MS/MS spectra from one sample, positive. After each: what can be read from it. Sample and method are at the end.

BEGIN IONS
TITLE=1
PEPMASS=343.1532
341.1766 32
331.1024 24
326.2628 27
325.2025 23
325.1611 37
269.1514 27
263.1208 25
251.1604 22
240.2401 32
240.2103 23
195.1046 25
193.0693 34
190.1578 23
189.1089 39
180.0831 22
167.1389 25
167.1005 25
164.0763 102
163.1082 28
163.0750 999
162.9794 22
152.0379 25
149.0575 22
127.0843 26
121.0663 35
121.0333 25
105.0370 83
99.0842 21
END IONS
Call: Tentatively Di(propylene glycol) dibenzoate, CC(COCC(C)OC(=O)c1ccccc1)OC(=O)c1ccccc1 (C20H22O5, [M+H]+). This scan alone may not settle the call. Retention 4.6 min.
Chance of each structure for C20H22O5 [M+H]+: Di(propylene glycol) dibenzoate, CC(COCC(C)OC(=O)c1ccccc1)OC(=O)c1ccccc1, p=0.54 | 2-(2-benzoyloxypropoxy)propyl benzoate, CC(COC(=O)c1ccccc1)OCC(C)OC(=O)c1ccccc1, p=0.06 | 3-(3-benzoyloxypropoxy)propyl benzoate, O=C(OCCCOCCCOC(=O)c1ccccc1)c1ccccc1, p=0.05 | none of these, p=0.35
Peak formulas, by exact mass: 163.0750 C10H11O2+

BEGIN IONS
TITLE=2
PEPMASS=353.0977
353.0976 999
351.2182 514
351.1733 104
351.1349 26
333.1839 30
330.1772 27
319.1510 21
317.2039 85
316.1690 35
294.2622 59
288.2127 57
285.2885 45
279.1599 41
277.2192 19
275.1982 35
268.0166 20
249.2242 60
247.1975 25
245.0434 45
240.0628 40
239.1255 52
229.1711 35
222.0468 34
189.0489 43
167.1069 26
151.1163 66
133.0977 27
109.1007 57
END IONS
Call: Composition C18H18NaO6+; not identified further. This ion alone may not settle the call. Retention 4.6 min.

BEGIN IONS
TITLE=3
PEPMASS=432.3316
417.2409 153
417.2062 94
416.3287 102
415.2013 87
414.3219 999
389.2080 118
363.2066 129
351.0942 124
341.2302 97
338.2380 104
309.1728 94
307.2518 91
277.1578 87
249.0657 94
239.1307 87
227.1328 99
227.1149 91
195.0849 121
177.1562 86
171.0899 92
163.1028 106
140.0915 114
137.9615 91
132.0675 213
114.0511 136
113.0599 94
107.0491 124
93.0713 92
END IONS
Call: Mass differences fit H2O to 414.3219. Low-mass fragments fit 140.0915 C5H10N5+, 93.0713 C7H9+. Formula candidates: C24H42N5O2+ (score 0.13, explains 46%). Retention 4.6 min.

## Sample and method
Source given for the study: environmental samples
Acquired on: maXis
Run details: setting: temperate forest facility; material: soil swab near human cadaver; method: reverse phase C18, positive ESI, maXis II; treatment: cadaver decomposition
Data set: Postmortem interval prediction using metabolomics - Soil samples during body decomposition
